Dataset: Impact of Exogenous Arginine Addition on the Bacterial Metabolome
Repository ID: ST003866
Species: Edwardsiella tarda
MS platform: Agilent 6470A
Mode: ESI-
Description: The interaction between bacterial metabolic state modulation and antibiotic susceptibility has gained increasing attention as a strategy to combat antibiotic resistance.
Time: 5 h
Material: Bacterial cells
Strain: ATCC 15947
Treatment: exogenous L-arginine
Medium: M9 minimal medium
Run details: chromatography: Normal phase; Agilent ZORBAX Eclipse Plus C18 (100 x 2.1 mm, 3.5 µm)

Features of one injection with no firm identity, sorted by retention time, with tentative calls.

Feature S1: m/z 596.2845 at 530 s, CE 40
(78.9575, 74)[O3P-] (152.9947, 100)[C3H6O5P-] (227.2009, 34)[C14H27O2-] (267.2330, 27)[C17H31O2-] (293.8503, 19) (351.6924, 16) (381.2036, 30) (520.2663, 55)[C24H43NO9P- (loss of C2H4O3)].
Assignment: Best ion formula, uncertain: C26H47NO12P-.

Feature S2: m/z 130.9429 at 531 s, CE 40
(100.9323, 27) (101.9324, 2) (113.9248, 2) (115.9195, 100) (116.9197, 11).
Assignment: Likely inorganic or metal-containing ion.

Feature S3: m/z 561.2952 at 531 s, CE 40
(78.9579, 46)[O3P-] (119.0459, 11)[C3H7N2O3-] (152.9946, 100) (204.1231, 15)[C9H18NO4-] (253.2166, 62)[C16H29O2-] (307.0702, 18) (561.2999, 38).
Assignment: Likely formula C26H47N2O9P ([M-H]-, ion C26H46N2O9P-).

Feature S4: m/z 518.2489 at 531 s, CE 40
(50.0290, 2) (78.9578, 18)[O3P-] (140.0104, 4) (152.9947, 5) (196.0369, 10) (214.0477, 3) (218.2661, 15) (253.1861, 2) (253.2171, 100)[C16H29O2-] (253.2390, 2) (253.2478, 3) (450.1904, 3) (450.2624, 69)[C21H41NO7P- (loss of CHNaO2)].
Assignment: Tentatively the lipid LPE 16:1 (C21H42NO7P, [M-H+HCOONa]-). Another ion of the same compound would help confirm this.

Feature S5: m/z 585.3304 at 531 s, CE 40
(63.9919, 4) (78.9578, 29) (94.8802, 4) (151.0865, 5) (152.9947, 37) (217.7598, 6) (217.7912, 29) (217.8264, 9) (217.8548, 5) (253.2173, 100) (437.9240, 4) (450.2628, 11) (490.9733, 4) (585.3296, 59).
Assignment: Candidate ion formulas, none certain: C29H50N2O8P-, score 0.12. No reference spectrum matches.

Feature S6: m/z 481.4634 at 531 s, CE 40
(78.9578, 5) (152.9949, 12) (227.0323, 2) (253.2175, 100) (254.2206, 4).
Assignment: Candidate ion formulas, none certain: C31H61O3-, score 0.71. The first would be C31H62O3 as [M-H]-. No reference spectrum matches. The spectrum may be mixed.

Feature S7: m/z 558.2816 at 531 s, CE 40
(78.9578, 100)[O3P-] (96.9684, 8)[H2O4P-] (118.9499, 3) (130.9332, 4) (152.9948, 73) (192.9884, 23) (208.0371, 4) (267.2326, 9)[C17H31O2-] (272.0315, 11) (290.0416, 12) (443.2170, 10) (498.2630, 10) (540.2736, 14).
Assignment: Likely the lipid LPS 19:1 (C25H48NO9P, [M+Na-2H]-). Another ion of the same compound would help confirm this.

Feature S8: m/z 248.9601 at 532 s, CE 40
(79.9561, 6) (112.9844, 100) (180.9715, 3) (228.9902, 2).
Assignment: Ion formula C10H2O6P-; adduct and structure open. May be an in-source fragment. Some main peaks are unassigned, so the spectrum may be mixed.

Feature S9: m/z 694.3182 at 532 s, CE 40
(78.9578, 84)[O3P-] (96.9685, 12)[H2O4P-] (152.9944, 81) (192.9871, 39)[C3H7NaO6P-] (208.0367, 8) (217.8448, 100) (267.2322, 30)[C17H31O2-] (290.0410, 12) (498.2642, 9)[C23H41NNaO9-] (540.2717, 18) (558.2783, 54) (568.9171, 11) (688.0886, 10).
Assignment: Likely formula C28H54NO12P ([M-H+HCOONa]-, ion C29H54NNaO14P-). Another ion of the same compound would help confirm this.

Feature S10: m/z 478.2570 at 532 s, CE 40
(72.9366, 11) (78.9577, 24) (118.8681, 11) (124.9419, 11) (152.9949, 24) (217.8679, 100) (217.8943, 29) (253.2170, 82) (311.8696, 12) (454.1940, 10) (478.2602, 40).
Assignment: Best ion formula, uncertain: C22H41NO8P-. Some main peaks are unassigned, so the spectrum may be mixed.

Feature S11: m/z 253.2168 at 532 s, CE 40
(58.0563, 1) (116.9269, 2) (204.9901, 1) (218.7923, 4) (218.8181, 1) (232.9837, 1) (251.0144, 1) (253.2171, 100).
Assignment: Best ion formula, uncertain: C16H29O2-. May be an in-source fragment.

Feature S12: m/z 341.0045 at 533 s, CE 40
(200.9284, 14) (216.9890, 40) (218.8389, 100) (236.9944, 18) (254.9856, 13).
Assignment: Likely inorganic or metal-containing ion.

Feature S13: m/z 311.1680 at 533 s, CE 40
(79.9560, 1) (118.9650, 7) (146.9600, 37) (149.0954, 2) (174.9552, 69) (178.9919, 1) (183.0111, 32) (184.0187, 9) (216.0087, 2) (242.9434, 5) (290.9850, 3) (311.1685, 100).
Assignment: Likely formula C17H28O3S ([M-H]-, ion C17H27O3S-). The spectrum may be mixed.

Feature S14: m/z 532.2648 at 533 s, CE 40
(78.9576, 19)[O3P-] (82.9489, 7) (96.0031, 7) (120.0775, 7) (136.8725, 9) (152.9942, 31)[C3H6O5P-] (227.2006, 25)[C14H27O2-] (228.2035, 17) (253.2182, 10)[C16H29O2-] (267.2328, 100)[C17H31O2-] (396.2214, 12) (457.8423, 8) (464.2073, 11)[C20H35NO9P- (loss of C5H8)] (464.2768, 40) (501.3458, 10) (532.2662, 21)[C25H43NO9P- (precursor)].
Assignment: Best ion formula, uncertain: C25H43NO9P-. Another ion of the same compound would help confirm this.

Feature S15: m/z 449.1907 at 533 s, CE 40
(78.9578, 21)[O3P-] (140.0105, 5) (152.9948, 12) (196.0370, 7) (253.2170, 100)[C16H29O2-] (253.2482, 2) (381.2058, 5)[C17H34O7P- (loss of CHNaO2)].
Assignment: Likely the lipid LPA 14:0 (C17H35O7P, [M-H+HCOONa]-). Another ion of the same compound would help confirm this. The spectrum may be mixed.

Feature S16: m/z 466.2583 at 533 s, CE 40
(58.0321, 12) (58.9729, 13) (60.0590, 11) (74.8768, 12) (78.9579, 17)[O3P-] (82.9603, 13) (96.0384, 12) (98.8775, 10) (152.9944, 21)[C3H6O5P-] (155.1625, 11) (203.9084, 12) (217.7453, 68) (227.2011, 100)[C14H27O2-] (267.2345, 19) (268.2350, 29) (269.2107, 26)[C16H29O3-] (269.2399, 41) (310.2673, 11) (327.9577, 12) (466.2635, 50).
Assignment: Tentatively the lipid PE 16:0 (C21H42NO8P, [M-H]-). A better scan would help confirm this. The spectrum may be mixed.

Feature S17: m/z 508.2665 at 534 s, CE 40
(78.9578, 51)[O3P-] (152.9946, 72)[C3H6O5P-] (218.0995, 21) (218.1251, 100) (253.2176, 41)[C16H29O2-] (407.2211, 28).
Assignment: Ion formula C23H43NO9P-; adduct and structure open.

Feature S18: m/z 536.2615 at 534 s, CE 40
(78.9578, 52)[O3P-] (96.9683, 5)[H2O4P-] (152.9947, 100)[C3H6O5P-] (153.9969, 3) (227.2009, 33)[C14H27O2-] (228.2044, 15) (253.2160, 2) (267.2323, 15)[C17H31O2-] (307.0686, 3) (308.0756, 2) (407.2180, 10)[C19H36O7P-] (424.2477, 14)[C19H39NO7P-].
Assignment: Likely the lipid PS 18:1 (C24H44NO10P, [M-H]-).

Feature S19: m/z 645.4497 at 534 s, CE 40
(78.9575, 11)[O3P-] (110.9838, 10)[CH4O4P-] (152.9941, 11)[C3H6O5P-] (227.2017, 56)[C14H27O2-] (234.8364, 10) (267.2331, 100)[C17H31O2-] (275.9688, 9) (418.1964, 11).
Assignment: Likely formula C35H67O8P ([M-H]-, ion C35H66O8P-). Likely class: Glycerophospholipids.
Possible structures for C35H67O8P [M-H]- (probability): 0.26 CCCCCCCC=CCCCCCCCC(=O)OC(COC(=O)CCCCCCCCCCCCC)COP(=O)(O)OC; 0.74 not listed

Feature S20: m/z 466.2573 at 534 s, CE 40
(78.9578, 15)[O3P-] (145.9427, 7) (152.9949, 13)[C3H6O5P-] (160.0131, 7) (218.1013, 89)[C9H16NO5-] (227.2012, 100)[C14H27O2-] (267.2334, 16)[C17H31O2-] (268.2365, 11) (269.2097, 9)[C16H29O3-] (269.2388, 35) (466.2541, 48)[C21H41NO8P- (precursor)].
Assignment: Tentatively the lipid PE 16:0 (C21H42NO8P, [M-H]-).

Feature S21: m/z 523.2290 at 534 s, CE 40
(78.9578, 34)[O3P-] (80.0749, 9) (112.9841, 14)[C2H2NaO4-] (136.8549, 9) (152.9950, 70) (153.9968, 9) (218.2046, 100) (227.2014, 92)[C14H27O2-] (451.8968, 10) (455.2430, 76)[C20H40O9P- (loss of CHNaO2)].
Assignment: Tentatively the lipid LPG 14:0 (C20H41O9P, [M-H+HCOONa]-). Another ion of the same compound would help confirm this.

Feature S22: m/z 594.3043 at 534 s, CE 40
(53.0336, 7) (78.9577, 44)[O3P-] (96.9678, 9)[H2O4P-] (134.9306, 8) (152.9947, 100)[C3H6O5P-] (219.1072, 73) (253.2167, 35)[C16H29O2-] (364.1390, 9)[C11H27NO10P-] (450.2646, 10) (562.2785, 26)[C26H45NO10P- (loss of CH4O)].
Assignment: Tentatively the lipid PS 21:1;O (C27H50NO11P, [M-H]-).
